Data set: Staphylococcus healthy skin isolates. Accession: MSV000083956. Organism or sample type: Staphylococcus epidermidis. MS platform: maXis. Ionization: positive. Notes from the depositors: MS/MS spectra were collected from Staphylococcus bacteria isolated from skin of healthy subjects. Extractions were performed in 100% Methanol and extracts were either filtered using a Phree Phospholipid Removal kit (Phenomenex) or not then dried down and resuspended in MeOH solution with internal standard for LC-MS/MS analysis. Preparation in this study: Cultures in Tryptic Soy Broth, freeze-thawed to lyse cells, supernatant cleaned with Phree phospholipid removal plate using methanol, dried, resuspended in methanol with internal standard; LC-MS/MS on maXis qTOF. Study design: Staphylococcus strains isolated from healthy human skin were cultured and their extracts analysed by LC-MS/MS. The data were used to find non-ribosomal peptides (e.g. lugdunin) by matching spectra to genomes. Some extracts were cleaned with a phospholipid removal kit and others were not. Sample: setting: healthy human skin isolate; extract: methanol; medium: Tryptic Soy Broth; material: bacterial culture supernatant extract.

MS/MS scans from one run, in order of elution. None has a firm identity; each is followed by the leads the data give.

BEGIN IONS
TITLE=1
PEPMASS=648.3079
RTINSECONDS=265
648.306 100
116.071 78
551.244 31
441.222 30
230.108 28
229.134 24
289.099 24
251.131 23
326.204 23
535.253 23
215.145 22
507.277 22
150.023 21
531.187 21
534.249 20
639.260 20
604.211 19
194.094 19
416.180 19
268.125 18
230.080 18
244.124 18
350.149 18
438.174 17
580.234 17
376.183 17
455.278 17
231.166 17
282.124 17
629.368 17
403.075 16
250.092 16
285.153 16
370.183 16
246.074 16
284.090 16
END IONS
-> C31H43N7NaO7+; most likely C31H43N7O7 as [M+Na]+. No structure assigned. This ion alone may not settle the call.
Peaks:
- 116.071: C5H10NO2+
- 229.134: C14H17N2O+
- 251.131: C15H15N4+
- 531.187: C26H28N4NaO7+
- 648.306: C31H43N7NaO7+ (precursor)

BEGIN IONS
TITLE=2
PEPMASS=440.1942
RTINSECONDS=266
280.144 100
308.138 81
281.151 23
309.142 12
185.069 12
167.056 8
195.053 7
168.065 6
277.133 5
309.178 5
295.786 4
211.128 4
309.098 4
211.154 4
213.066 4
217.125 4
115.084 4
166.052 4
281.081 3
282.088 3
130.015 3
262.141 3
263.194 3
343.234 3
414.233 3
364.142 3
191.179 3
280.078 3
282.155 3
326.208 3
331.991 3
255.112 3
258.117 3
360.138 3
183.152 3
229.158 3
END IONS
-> C22H26N5O5+; most likely C22H25N5O5 as [M+H]+. No structure assigned. This scan alone may not settle the call.
Peaks:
- 167.056: C6H7N4O2+
- 168.065: C8H10NO3+
- 277.133: C18H17N2O+
- 280.144: C17H18N3O+
Chance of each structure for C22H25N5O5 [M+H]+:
- CC(C)CC(NC(=O)c1cc2c(cn1)[nH]c1ccccc12)C(=O)NC(CC(N)=O)C(=O)O (in silico) 0.13
- none of these 0.87

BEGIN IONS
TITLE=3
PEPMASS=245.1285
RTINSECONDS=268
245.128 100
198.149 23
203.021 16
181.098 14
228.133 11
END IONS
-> Tentative composition C14H17N2O2+.

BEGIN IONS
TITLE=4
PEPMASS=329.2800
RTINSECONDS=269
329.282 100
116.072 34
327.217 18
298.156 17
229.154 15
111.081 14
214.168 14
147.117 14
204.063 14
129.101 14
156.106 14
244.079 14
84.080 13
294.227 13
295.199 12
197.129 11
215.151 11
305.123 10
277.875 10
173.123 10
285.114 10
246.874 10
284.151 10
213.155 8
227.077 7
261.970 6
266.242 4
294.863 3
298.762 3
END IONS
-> Tentative composition C18H37N2O3+. This scan alone may not settle the call.

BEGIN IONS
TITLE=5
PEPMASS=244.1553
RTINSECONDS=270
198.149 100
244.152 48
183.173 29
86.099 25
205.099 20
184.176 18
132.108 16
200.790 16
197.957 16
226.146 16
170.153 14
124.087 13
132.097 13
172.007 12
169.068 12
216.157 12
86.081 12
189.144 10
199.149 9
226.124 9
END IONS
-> Tentative composition C12H22NO4+.

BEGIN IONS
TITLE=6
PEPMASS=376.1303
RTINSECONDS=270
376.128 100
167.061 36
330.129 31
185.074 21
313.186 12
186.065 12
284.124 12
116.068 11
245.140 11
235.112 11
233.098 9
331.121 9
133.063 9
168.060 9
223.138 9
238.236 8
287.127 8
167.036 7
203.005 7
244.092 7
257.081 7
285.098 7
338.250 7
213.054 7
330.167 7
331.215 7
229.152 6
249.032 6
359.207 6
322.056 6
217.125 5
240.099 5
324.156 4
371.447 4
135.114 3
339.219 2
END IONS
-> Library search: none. Formula candidates: C18H22N3O4S+ 0.35. Losses from the precursor: C5H8O4 to 244.092, C2H8NO4P to 235.112.

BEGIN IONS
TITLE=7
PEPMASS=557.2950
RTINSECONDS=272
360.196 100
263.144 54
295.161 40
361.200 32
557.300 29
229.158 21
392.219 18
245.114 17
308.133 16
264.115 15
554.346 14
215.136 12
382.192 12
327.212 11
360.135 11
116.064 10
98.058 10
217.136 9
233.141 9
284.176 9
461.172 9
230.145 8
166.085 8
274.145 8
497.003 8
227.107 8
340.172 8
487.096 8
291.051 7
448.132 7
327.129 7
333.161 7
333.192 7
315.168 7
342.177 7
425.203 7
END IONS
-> C29H41N4O7+; most likely C29H40N4O7 as [M+H]+. No structure assigned. This scan alone may not settle the call.
Peaks:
- 166.085: C9H12NO2+
- 217.136: C13H17N2O+
- 227.107: C15H15O2+
- 229.158: C16H21O+
- 233.141: C12H17N4O+
- 263.144: C19H19O+
- 264.115: C16H14N3O+
- 274.145: C16H20NO3+
- 284.176: C17H22N3O+
- 295.161: C10H23N4O6+
- 327.129: C13H19N4O6+
- 340.172: C17H26NO6+
- 360.196: C24H26NO2+
- 557.300: C29H41N4O7+ (precursor)

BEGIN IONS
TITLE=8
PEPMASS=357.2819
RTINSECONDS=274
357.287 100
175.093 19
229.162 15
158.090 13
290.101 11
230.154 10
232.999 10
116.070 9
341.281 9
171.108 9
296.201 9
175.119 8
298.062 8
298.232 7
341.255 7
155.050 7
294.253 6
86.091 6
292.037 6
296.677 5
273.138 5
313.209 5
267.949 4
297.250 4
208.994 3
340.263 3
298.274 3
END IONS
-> Tentative composition C18H37N4O3+. This scan alone may not settle the call.

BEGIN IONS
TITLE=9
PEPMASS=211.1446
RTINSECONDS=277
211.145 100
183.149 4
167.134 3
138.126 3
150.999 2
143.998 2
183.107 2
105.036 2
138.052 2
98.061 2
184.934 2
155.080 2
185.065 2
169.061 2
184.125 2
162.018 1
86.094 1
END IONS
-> Tentative composition C11H19N2O2+. This scan alone may not settle the call.

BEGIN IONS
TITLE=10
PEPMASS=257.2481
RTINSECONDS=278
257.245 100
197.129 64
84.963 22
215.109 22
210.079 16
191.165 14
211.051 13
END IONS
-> Tentative composition C16H33O2+. This scan alone may not settle the call.

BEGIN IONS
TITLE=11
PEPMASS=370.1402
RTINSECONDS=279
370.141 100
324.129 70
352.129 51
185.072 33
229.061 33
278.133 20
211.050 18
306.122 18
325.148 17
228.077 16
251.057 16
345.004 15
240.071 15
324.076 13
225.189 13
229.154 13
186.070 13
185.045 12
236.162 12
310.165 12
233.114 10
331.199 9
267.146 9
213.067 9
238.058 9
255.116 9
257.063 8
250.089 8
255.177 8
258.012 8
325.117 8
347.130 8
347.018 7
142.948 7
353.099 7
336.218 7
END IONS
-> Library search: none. Formula candidates: C16H24N3O5S+ 0.10. Losses from the precursor: H2O to 352.129, CH3NO to 325.117.

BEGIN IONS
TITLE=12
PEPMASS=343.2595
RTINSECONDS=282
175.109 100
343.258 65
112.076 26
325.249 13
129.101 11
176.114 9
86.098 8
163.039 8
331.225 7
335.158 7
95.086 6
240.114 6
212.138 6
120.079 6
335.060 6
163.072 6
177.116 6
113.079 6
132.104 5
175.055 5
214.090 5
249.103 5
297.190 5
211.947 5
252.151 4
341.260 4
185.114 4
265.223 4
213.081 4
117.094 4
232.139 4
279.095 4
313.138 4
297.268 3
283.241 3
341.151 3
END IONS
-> Tentative composition C18H35N2O4+. This scan alone may not settle the call.
Peaks:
- 86.098: C5H12N+
- 95.086: C7H11+
- 112.076: C6H10NO+
- 129.101: C6H13N2O+
- 132.104: C6H14NO2+
- 163.039: C9H7O3+
- 163.072: C5H11N2O4+
- 175.109: C7H15N2O3+
- 325.249: C18H33N2O3+ loss of H2O
- 343.258: C18H35N2O4+ (precursor)

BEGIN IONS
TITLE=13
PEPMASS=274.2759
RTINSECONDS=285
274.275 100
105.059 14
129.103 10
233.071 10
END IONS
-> Tentative composition C16H36NO2+. This scan alone may not settle the call.

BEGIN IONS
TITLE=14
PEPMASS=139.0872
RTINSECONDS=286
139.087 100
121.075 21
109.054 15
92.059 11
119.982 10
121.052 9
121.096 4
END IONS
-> Composition C7H11N2O+; not identified further. This scan alone may not settle the call.

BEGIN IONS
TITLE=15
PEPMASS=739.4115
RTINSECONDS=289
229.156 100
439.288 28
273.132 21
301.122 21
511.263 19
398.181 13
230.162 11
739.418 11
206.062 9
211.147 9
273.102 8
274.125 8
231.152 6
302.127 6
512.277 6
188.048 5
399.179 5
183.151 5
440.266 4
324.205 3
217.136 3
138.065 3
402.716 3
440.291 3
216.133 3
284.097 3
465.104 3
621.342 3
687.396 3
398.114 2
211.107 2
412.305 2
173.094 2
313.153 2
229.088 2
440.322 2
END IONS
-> Tentative composition C37H55N8O8+.
Peaks:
- 183.151: C10H19N2O+
- 211.147: C16H19+
- 739.418: C37H55N8O8+ (precursor)

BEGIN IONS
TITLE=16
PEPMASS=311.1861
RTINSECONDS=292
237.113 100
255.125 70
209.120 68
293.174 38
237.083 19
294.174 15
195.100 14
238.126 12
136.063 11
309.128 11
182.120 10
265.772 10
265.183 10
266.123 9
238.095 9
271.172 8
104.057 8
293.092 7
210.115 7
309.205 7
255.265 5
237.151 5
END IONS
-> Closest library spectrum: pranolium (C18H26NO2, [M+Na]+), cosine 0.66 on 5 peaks; too weak to name it. Formula candidates: C16H28N2O2P+ 0.36; C18H23N4O+ 0.22. Losses from the precursor: H2O to 293.174, C4H8 to 255.125.
